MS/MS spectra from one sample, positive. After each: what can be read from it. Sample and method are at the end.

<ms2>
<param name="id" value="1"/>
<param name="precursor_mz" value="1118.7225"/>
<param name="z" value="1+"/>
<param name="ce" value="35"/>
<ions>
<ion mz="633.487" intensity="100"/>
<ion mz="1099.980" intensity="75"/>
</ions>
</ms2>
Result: [M+NH4]+ of C60H92N8O11; a weak lead is Aureobasidin A, CCC(C)C1NC(=O)C2CCCN2C(=O)C(Cc2ccccc2)N(C)C(=O)C(Cc2ccccc2)NC(=O)C(C(C)C)N(C)C(=O)C(C(C)CC)OC(=O)C(C(C)(C)O)N(C)C(=O)C(CC(C)C)NC(=O)C(C(C)C)N(C)C1=O or something close to it. This ion alone may not settle the call. Retention 36.9 min.

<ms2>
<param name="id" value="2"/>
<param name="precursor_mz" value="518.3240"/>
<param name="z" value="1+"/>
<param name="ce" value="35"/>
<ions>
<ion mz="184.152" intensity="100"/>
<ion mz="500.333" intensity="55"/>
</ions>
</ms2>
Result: Ion formula probably C26H49NO7P+. This scan alone may not settle the call. Some main peaks are unassigned, so the spectrum may be mixed. Retention 36.9 min.

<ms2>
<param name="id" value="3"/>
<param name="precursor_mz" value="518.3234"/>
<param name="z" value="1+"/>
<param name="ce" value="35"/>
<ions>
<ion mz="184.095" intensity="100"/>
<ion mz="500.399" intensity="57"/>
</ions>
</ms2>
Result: Tentatively the lipid LPC 18:3 (C26H48NO7P, [M+H]+). This scan alone may not settle the call. Retention 37.0 min.
Assigned peaks: 184.095: C9H14NO3+

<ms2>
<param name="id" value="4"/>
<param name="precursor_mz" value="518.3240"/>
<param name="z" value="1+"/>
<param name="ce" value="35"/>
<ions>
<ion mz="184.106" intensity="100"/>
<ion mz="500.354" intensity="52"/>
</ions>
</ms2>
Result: Ion formula probably C26H49NO7P+. This scan alone may not settle the call. Some main peaks are unassigned, so the spectrum may be mixed. Retention 37.0 min.

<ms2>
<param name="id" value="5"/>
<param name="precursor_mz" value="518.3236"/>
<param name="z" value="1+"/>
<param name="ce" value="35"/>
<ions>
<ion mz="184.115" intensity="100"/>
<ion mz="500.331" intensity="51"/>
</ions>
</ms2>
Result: Ion formula probably C26H49NO7P+. This scan alone may not settle the call. Some main peaks are unassigned, so the spectrum may be mixed. Retention 37.0 min.

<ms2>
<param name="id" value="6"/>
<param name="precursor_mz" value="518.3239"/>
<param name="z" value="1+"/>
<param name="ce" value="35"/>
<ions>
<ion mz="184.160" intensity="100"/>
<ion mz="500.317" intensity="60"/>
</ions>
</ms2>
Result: Ion formula probably C26H49NO7P+. This scan alone may not settle the call. Some main peaks are unassigned, so the spectrum may be mixed. Retention 37.1 min.

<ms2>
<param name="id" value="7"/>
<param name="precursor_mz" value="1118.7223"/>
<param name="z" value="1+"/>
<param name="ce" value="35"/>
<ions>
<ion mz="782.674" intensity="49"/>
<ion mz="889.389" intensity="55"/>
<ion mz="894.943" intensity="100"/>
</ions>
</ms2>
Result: Ion formula probably C60H96N9O11+. This ion alone may not settle the call. Some main peaks are unassigned, so the spectrum may be mixed. Retention 37.2 min.

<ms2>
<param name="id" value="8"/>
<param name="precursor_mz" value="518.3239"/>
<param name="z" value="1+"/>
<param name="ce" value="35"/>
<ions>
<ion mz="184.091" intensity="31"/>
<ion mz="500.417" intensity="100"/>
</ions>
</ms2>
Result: Ion formula probably C26H49NO7P+. This scan alone may not settle the call. Some main peaks are unassigned, so the spectrum may be mixed. Retention 37.5 min.

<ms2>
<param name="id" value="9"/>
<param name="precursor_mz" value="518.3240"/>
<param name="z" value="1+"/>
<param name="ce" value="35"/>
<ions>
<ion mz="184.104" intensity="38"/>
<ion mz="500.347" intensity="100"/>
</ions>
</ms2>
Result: Ion formula probably C26H49NO7P+. This scan alone may not settle the call. Some main peaks are unassigned, so the spectrum may be mixed. Retention 37.6 min.

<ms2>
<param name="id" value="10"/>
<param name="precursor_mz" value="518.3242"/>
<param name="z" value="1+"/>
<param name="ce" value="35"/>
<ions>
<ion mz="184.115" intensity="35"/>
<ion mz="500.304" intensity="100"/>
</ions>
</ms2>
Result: Ion formula probably C26H49NO7P+. This scan alone may not settle the call. Some main peaks are unassigned, so the spectrum may be mixed. Retention 37.6 min.

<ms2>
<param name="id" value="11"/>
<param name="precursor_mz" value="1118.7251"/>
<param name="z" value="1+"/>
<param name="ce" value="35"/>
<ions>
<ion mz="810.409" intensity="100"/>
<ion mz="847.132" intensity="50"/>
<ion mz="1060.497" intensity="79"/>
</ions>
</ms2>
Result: Ion formula probably C60H96N9O11+. This ion alone may not settle the call. Some main peaks are unassigned, so the spectrum may be mixed. Retention 37.6 min.

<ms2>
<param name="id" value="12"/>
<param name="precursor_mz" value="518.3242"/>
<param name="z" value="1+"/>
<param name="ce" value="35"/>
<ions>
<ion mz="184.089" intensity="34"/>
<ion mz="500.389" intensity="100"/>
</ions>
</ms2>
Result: Composition C26H49NO7P+; not identified further. This scan alone may not settle the call. Some main peaks are unassigned, so the spectrum may be mixed. Retention 37.6 min.

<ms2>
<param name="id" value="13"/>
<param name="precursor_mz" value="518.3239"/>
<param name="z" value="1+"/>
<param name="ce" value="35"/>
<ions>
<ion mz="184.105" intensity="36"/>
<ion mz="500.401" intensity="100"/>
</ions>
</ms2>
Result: Composition C26H49NO7P+; not identified further. This scan alone may not settle the call. Some main peaks are unassigned, so the spectrum may be mixed. Retention 37.6 min.

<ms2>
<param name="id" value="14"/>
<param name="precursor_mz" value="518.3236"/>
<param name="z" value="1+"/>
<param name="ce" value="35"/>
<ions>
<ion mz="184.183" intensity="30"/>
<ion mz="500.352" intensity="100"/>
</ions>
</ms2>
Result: Composition C26H49NO7P+; not identified further. This scan alone may not settle the call. Some main peaks are unassigned, so the spectrum may be mixed. Retention 37.7 min.

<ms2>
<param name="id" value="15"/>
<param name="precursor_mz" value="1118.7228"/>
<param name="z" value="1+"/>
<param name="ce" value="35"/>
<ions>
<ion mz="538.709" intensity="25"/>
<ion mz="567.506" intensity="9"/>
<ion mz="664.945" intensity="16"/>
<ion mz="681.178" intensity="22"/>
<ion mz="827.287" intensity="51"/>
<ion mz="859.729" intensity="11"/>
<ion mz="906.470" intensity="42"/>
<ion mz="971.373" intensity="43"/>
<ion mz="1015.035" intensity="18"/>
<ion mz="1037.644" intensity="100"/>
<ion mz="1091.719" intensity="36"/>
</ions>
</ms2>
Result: Ion formula probably C60H96N9O11+. This ion alone may not settle the call. Retention 37.7 min.

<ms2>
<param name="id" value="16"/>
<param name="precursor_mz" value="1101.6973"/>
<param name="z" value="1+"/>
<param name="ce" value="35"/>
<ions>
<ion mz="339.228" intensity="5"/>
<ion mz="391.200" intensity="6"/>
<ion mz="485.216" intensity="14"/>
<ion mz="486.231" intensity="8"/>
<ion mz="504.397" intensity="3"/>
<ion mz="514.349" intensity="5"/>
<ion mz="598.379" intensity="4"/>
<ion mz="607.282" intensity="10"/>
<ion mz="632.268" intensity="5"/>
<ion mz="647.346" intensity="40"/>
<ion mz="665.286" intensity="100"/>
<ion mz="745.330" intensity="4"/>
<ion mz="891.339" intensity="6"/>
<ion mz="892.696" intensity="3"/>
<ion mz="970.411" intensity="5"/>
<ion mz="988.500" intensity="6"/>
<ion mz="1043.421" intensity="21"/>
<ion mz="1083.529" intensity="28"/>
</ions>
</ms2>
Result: [M+H]+ of C60H92N8O11; a weak lead is Aureobasidin A, CCC(C)C1NC(=O)C2CCCN2C(=O)C(Cc2ccccc2)N(C)C(=O)C(Cc2ccccc2)NC(=O)C(C(C)C)N(C)C(=O)C(C(C)CC)OC(=O)C(C(C)(C)O)N(C)C(=O)C(CC(C)C)NC(=O)C(C(C)C)N(C)C1=O or something close to it. Retention 37.9 min.
Candidates for C60H92N8O11 [M+H]+, with the chance of each: 0.56 Aureobasidin A, CCC(C)C1NC(=O)C2CCCN2C(=O)C(Cc2ccccc2)N(C)C(=O)C(Cc2ccccc2)NC(=O)C(C(C)C)N(C)C(=O)C(C(C)CC)OC(=O)C(C(C)(C)O)N(C)C(=O)C(CC(C)C)NC(=O)C(C(C)C)N(C)C1=O | 0.44 not listed

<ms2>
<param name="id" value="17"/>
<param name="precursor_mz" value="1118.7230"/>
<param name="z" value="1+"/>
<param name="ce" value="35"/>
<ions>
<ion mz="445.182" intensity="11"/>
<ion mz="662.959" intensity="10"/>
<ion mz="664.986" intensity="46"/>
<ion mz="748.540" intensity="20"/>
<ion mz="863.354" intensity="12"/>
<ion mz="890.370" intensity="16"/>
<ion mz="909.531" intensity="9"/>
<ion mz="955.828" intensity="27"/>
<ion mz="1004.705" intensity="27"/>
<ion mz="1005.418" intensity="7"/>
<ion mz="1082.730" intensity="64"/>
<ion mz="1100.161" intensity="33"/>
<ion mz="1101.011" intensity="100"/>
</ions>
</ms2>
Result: Ion formula probably C60H96N9O11+. This ion alone may not settle the call. Some main peaks are unassigned, so the spectrum may be mixed. Retention 38.4 min.

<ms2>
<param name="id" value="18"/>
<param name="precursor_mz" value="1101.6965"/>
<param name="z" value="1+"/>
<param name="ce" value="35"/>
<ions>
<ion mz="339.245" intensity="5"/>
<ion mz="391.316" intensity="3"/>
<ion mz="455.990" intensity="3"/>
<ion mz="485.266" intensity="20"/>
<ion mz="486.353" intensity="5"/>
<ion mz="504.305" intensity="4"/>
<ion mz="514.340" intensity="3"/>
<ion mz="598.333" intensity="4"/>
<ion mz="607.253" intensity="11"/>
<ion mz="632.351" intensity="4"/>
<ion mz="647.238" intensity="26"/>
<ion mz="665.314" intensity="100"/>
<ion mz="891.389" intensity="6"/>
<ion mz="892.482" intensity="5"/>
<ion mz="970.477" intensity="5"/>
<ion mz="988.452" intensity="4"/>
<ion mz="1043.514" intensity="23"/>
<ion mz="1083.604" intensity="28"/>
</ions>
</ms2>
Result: [M+H]+ of C60H92N8O11; a weak lead is Aureobasidin A, CCC(C)C1NC(=O)C2CCCN2C(=O)C(Cc2ccccc2)N(C)C(=O)C(Cc2ccccc2)NC(=O)C(C(C)C)N(C)C(=O)C(C(C)CC)OC(=O)C(C(C)(C)O)N(C)C(=O)C(CC(C)C)NC(=O)C(C(C)C)N(C)C1=O or something close to it. Retention 38.6 min.
Assigned peaks: 892.482: C46H66N7O11+
Candidates for C60H92N8O11 [M+H]+, with the chance of each: 0.32 Aureobasidin A, CCC(C)C1NC(=O)C2CCCN2C(=O)C(Cc2ccccc2)N(C)C(=O)C(Cc2ccccc2)NC(=O)C(C(C)C)N(C)C(=O)C(C(C)CC)OC(=O)C(C(C)(C)O)N(C)C(=O)C(CC(C)C)NC(=O)C(C(C)C)N(C)C1=O | 0.68 not listed

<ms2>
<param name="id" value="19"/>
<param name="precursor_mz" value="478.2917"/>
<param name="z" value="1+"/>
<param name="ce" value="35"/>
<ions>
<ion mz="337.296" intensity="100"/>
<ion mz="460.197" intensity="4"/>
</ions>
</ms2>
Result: Tentatively the lipid LPE 18:2 (C23H44NO7P, [M+H]+). This scan alone may not settle the call. Retention 38.9 min.

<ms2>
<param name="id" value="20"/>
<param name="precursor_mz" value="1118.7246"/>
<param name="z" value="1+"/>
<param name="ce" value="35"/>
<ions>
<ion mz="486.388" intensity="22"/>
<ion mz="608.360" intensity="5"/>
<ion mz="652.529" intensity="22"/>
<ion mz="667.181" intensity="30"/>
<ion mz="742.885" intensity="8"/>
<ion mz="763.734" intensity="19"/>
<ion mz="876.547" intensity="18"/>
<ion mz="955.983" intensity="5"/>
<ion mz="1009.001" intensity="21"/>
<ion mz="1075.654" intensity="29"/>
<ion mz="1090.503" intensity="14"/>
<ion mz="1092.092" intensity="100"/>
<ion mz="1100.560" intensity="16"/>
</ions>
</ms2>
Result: Ion formula probably C60H96N9O11+. This ion alone may not settle the call. Some main peaks are unassigned, so the spectrum may be mixed. Retention 39.0 min.

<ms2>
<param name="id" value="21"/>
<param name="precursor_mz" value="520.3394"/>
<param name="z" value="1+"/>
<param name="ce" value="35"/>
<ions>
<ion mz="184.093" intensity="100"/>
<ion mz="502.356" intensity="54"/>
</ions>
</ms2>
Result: Ion formula probably C26H51NO7P+. This scan alone may not settle the call. Retention 39.3 min.

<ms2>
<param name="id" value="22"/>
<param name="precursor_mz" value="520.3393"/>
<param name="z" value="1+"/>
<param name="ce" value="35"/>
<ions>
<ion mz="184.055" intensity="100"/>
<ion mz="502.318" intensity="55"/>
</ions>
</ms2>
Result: Ion formula probably C26H51NO7P+. This scan alone may not settle the call. Some main peaks are unassigned, so the spectrum may be mixed. Retention 39.3 min.

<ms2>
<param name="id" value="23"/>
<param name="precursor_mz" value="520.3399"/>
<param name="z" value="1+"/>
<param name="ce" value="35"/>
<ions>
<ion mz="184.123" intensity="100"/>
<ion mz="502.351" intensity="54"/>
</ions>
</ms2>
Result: Ion formula probably C26H51NO7P+. This scan alone may not settle the call. Some main peaks are unassigned, so the spectrum may be mixed. Retention 39.3 min.

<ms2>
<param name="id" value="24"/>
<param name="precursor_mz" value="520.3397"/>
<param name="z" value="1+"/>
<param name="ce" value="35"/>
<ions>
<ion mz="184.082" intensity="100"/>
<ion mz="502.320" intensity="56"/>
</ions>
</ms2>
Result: Ion formula probably C26H51NO7P+. This scan alone may not settle the call. Retention 39.4 min.

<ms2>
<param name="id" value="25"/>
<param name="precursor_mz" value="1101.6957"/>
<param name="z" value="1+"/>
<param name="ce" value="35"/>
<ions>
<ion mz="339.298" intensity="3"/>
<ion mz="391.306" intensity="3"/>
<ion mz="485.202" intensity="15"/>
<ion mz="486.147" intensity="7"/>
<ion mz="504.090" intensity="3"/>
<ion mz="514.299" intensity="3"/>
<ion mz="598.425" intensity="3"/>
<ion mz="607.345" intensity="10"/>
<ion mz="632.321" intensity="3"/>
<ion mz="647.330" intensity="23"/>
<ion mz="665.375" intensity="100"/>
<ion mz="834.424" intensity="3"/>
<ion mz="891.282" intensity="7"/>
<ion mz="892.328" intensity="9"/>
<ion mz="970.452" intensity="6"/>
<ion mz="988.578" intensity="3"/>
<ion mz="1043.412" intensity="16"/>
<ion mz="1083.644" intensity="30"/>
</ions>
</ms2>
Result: [M+H]+ of C60H92N8O11; a weak lead is Aureobasidin A, CCC(C)C1NC(=O)C2CCCN2C(=O)C(Cc2ccccc2)N(C)C(=O)C(Cc2ccccc2)NC(=O)C(C(C)C)N(C)C(=O)C(C(C)CC)OC(=O)C(C(C)(C)O)N(C)C(=O)C(CC(C)C)NC(=O)C(C(C)C)N(C)C1=O or something close to it. Retention 40.3 min.
Candidates for C60H92N8O11 [M+H]+, with the chance of each: 0.56 Aureobasidin A, CCC(C)C1NC(=O)C2CCCN2C(=O)C(Cc2ccccc2)N(C)C(=O)C(Cc2ccccc2)NC(=O)C(C(C)C)N(C)C(=O)C(C(C)CC)OC(=O)C(C(C)(C)O)N(C)C(=O)C(CC(C)C)NC(=O)C(C(C)C)N(C)C1=O | 0.44 not listed

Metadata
Source given for the study: Brassica oleracea var. capitata
Mass spectrometer: LTQ-FT (Thermo Fisher Scientific)
Run details: organism: Brassica oleracea var. capitata; tissue: leaf; cultivar: T-767
Dataset: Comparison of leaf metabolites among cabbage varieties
